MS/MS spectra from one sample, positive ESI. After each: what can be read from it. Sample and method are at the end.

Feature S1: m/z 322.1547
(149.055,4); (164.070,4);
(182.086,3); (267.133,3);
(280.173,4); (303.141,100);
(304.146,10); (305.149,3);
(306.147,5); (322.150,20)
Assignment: Ion formula probably C19H20N3O2+. A better scan would help confirm this. RT 121 s.

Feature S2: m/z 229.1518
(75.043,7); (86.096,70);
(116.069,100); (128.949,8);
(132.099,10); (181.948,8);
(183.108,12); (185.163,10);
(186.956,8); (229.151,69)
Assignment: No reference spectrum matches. Formula: undetermined. Small ions: 116.069 C5H10NO2+, 86.096 C5H12N+, 75.043 C3H7O2+. RT 97 s.

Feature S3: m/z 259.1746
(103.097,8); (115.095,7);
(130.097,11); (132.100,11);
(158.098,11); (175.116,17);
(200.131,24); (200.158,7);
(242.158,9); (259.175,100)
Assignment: Composition C11H23N4O3+; not identified further. A better scan would help confirm this. RT 101 s.

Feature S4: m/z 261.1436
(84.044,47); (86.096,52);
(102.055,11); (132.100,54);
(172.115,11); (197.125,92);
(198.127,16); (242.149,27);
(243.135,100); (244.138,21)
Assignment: Composition C11H21N2O5+; not identified further. A better scan would help confirm this. RT 54 s.

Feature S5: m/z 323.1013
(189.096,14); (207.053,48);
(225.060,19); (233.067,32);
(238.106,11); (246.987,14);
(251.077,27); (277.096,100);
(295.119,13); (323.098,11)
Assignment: Ion formula probably C18H15N2O4+. RT 110 s.
Fragment ions: m/z 207.053 C13H7N2O+ loss of C5H8O3; m/z 233.067 C12H11NO4+•; m/z 277.096 C17H13N2O2+ loss of CH2O2; m/z 323.098 C18H15N2O4+ (precursor)

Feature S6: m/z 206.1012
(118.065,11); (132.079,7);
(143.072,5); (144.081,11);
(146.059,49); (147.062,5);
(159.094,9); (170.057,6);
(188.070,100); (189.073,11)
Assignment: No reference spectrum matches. Formula: undetermined. Small ions: 144.081 C10H10N+, 118.065 C8H8N+. RT 87 s.

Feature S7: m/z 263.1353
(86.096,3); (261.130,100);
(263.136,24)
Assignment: Ion formula probably C12H20N2NaO3+. Another ion of the same compound would help confirm this. RT 112 s.

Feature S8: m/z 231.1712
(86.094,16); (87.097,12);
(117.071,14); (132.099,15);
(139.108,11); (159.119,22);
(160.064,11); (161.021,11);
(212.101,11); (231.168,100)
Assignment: Ion formula probably C11H23N2O3+. A better scan would help confirm this. RT 122 s.

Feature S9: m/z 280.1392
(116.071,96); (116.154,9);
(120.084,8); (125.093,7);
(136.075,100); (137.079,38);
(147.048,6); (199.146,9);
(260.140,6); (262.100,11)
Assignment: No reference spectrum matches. Ranked ion formulas (unconfirmed): C11H22NO7+ (score 0.41, explains 48%). Small ions: 116.071 C5H10NO2+. RT 86 s.

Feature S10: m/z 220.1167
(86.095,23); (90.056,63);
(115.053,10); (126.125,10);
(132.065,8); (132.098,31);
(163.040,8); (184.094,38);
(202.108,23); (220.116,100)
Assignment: Likely formula C9H17NO5 ([M+H]+, ion C9H18NO5+). RT 54 s.
Fragment ions: m/z 86.095 C5H12N+ loss of C4H6O5; m/z 90.056 C3H8NO2+ loss of C6H10O3; m/z 132.065 C5H10NO3+ loss of C4H8O2; m/z 184.094 C9H14NO3+ loss of 2 H2O; m/z 220.116 C9H18NO5+ (precursor)
Chance of each structure for C9H17NO5 [M+H]+: 0.39 pantothenic acid, CC(C)(CO)C(O)C(=O)NCCC(=O)O; 0.61 not listed

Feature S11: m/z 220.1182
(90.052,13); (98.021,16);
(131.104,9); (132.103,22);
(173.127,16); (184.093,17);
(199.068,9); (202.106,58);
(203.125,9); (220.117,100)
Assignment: [M+H]+ of C9H17NO5; best candidate, uncertain: pantothenic acid, CC(C)(CO)C(O)C(=O)NCCC(=O)O. RT 55 s.

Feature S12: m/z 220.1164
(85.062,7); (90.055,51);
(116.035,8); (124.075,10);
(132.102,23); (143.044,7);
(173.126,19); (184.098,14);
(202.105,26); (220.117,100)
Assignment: [M+H]+ of C9H17NO5; best candidate, uncertain: pantothenic acid, CC(C)(CO)C(O)C(=O)NCCC(=O)O. RT 55 s.
Fragment ions: m/z 90.055 C3H8NO2+ loss of C6H10O3; m/z 124.075 C7H10NO+ loss of C2H8O4; m/z 132.102 C6H14NO2+ loss of C3H4O3; m/z 202.105 C9H16NO4+ loss of H2O; m/z 220.117 C9H18NO5+ (precursor)
Chance of each structure for C9H17NO5 [M+H]+: 0.58 pantothenic acid, CC(C)(CO)C(O)C(=O)NCCC(=O)O; 0.42 not listed

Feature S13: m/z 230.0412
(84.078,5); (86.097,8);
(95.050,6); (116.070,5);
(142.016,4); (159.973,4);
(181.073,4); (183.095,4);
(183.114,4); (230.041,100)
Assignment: Ion formula probably C10H9NNaO4+. Another ion of the same compound would help confirm this. RT 126 s.

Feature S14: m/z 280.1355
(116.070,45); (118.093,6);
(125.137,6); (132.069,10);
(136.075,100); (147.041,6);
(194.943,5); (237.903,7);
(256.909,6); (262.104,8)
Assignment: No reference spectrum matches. Ranked ion formulas (unconfirmed): C15H22NO2S+ (score 0.41, explains 43%). Small ions: 116.070 C5H10NO2+. RT 78 s.

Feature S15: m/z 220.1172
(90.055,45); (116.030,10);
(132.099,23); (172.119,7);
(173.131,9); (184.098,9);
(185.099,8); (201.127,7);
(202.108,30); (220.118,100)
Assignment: [M+H]+ of C9H17NO5; best candidate, uncertain: pantothenic acid, CC(C)(CO)C(O)C(=O)NCCC(=O)O. RT 56 s.
Fragment ions: m/z 90.055 C3H8NO2+ loss of C6H10O3; m/z 202.108 C9H16NO4+ loss of H2O; m/z 220.118 C9H18NO5+ (precursor)
Chance of each structure for C9H17NO5 [M+H]+: 0.58 pantothenic acid, CC(C)(CO)C(O)C(=O)NCCC(=O)O; 0.42 not listed

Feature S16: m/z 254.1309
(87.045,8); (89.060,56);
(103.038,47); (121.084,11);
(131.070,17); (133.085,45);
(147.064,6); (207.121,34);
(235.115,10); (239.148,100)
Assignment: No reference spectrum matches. Formula: undetermined. RT 115 s.

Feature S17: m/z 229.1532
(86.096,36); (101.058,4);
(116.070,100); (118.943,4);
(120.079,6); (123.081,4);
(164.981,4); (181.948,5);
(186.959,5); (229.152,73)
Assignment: Likely formula C11H20N2O3 ([M+H]+, ion C11H21N2O3+). Likely class: Carboxylic acids and derivatives. RT 98 s.
Fragment ions: m/z 86.096 C5H12N+ loss of C6H9NO3; m/z 101.058 C5H9O2+ loss of C6H12N2O; m/z 116.070 C5H10NO2+ loss of C6H11NO; m/z 120.079 C8H10N+ loss of C3H11NO3; m/z 229.152 C11H21N2O3+ (precursor)
Chance of each structure for C11H20N2O3 [M+H]+: 0.20 H-Ile-Pro-OH, CCC(C)C(N)C(=O)N1CCCC1C(=O)O; 0.07 Leucylproline, CC(C)CC(N)C(=O)N1CCCC1C(=O)O; 0.73 not listed

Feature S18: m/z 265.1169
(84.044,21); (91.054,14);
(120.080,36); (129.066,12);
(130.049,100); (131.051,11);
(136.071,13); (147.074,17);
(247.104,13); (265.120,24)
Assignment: Likely Phenylacetylglutamine, NC(=O)CCC(NC(=O)Cc1ccccc1)C(=O)O (C13H16N2O4, [M+H]+). A better scan would help confirm this. RT 128 s.
Fragment ions: m/z 84.044 C4H6NO+ loss of C9H11NO3; m/z 91.054 C7H7+ benzyl/tropylium; m/z 120.080 C8H10N+ loss of C5H7NO4; m/z 129.066 C5H9N2O2+ loss of C8H8O2; m/z 130.049 C5H8NO3+ loss of C8H9NO; m/z 265.120 C13H17N2O4+ (precursor)
Chance of each structure for C13H16N2O4 [M+H]+: 0.89 Phenylacetylglutamine, NC(=O)CCC(NC(=O)Cc1ccccc1)C(=O)O; 0.11 not listed

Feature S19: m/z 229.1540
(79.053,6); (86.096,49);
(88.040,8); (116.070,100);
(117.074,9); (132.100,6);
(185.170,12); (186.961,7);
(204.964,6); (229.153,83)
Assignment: Likely formula C11H20N2O3 ([M+H]+, ion C11H21N2O3+). Likely class: Carboxylic acids and derivatives. A better scan would help confirm this. RT 99 s.
Fragment ions: m/z 79.053 C6H7+ loss of C5H14N2O3; m/z 86.096 C5H12N+ loss of C6H9NO3; m/z 116.070 C5H10NO2+ loss of C6H11NO; m/z 132.100 C6H14NO2+ loss of C5H7NO; m/z 229.153 C11H21N2O3+ (precursor)
Chance of each structure for C11H20N2O3 [M+H]+: 0.17 H-Ile-Pro-OH, CCC(C)C(N)C(=O)N1CCCC1C(=O)O; 0.13 Leucylproline, CC(C)CC(N)C(=O)N1CCCC1C(=O)O; 0.70 not listed

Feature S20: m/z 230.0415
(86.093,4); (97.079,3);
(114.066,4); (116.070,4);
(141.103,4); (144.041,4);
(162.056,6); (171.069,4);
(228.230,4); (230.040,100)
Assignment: Composition C10H9NNaO4+; not identified further. Another ion of the same compound would help confirm this. RT 126 s.

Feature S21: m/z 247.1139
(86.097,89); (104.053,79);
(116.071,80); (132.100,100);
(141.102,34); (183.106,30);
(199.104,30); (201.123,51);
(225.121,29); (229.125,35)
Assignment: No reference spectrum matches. Formula: undetermined. RT 64 s.

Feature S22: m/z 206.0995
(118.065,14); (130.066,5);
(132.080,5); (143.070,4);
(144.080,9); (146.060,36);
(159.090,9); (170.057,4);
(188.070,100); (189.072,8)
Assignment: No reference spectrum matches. Formula: undetermined. Small ions: 144.080 C10H10N+, 132.080 C9H10N+, 118.065 C8H8N+. RT 86 s.

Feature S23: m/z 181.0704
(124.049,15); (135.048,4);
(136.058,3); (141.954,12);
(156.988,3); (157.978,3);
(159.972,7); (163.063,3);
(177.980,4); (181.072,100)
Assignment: Ion formula probably C7H9N4O2+. A better scan would help confirm this. RT 99 s.

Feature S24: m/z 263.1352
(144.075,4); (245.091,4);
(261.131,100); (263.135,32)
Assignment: Ion formula probably C12H20N2NaO3+. Another ion of the same compound would help confirm this. RT 111 s.

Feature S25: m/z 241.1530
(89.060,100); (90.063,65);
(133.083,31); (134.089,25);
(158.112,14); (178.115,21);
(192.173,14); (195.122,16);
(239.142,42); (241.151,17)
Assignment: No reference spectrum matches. Formula: undetermined. Small ions: 89.060 C4H9O2+. RT 110 s.

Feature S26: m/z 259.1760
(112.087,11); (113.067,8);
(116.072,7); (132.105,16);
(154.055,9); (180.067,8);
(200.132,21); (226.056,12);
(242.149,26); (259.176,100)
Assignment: Likely formula C11H22N4O3 ([M+H]+, ion C11H23N4O3+). RT 100 s.

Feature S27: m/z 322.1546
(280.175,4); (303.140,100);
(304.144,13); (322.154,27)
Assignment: Ion formula probably C19H20N3O2+. A better scan would help confirm this. RT 123 s.

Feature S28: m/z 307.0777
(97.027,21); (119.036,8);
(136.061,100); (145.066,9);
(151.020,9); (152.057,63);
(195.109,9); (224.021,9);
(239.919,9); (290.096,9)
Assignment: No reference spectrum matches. Formula: undetermined. RT 55 s.

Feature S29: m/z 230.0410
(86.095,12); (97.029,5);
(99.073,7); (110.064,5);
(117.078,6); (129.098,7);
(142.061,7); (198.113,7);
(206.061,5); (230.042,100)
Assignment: Composition C10H9NNaO4+; not identified further. Another ion of the same compound would help confirm this. RT 127 s.

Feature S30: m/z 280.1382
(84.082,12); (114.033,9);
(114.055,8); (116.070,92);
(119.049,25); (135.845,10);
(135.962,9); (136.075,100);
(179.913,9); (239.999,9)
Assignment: Ion formula probably C11H22NO7+. A better scan would help confirm this. RT 77 s.
Fragment ions: m/z 114.055 C5H8NO2+ loss of C6H14O5; m/z 116.070 C5H10NO2+ loss of C6H12O5; m/z 119.049 C8H7O+ loss of C3H15NO6; m/z 136.075 C8H10NO+ loss of C3H12O6

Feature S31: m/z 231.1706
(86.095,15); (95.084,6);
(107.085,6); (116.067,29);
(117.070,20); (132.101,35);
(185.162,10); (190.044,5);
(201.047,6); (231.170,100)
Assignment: Likely formula C11H22N2O3 ([M+H]+, ion C11H23N2O3+). RT 121 s.

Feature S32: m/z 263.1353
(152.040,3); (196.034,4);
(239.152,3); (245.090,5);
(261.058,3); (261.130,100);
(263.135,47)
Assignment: Ion formula probably C12H20N2NaO3+. Another ion of the same compound would help confirm this. RT 110 s.

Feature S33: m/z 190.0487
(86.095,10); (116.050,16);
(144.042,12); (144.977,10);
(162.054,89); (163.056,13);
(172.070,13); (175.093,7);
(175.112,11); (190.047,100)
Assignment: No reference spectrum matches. Ranked ion formulas (unconfirmed): C10H8NO3+ (score 0.91, explains 46%). The first would be C10H7NO3 as [M+H]+. Assuming C10H8NO3+: fragment formulas: 162.054 C9H8NO2+, 144.042 C9H6NO+, 116.050 C8H6N+. Losses from the precursor: CO to 162.054, CH2O2 to 144.042. RT 117 s.

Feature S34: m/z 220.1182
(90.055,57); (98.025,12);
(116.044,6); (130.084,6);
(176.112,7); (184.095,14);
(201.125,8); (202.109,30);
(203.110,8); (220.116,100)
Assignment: [M+H]+ of C9H17NO5; best candidate, uncertain: pantothenic acid, CC(C)(CO)C(O)C(=O)NCCC(=O)O. RT 59 s.

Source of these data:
Sample origin: Homo sapiens
Mass spectrometer: maXis
Study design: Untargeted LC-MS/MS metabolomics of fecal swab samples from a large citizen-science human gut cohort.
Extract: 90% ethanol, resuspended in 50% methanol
Material: feces
Clinical group: unhealthy (not otherwise specified)
Project: AmericanGut3K dataset
Tags: Fecal
MassIVE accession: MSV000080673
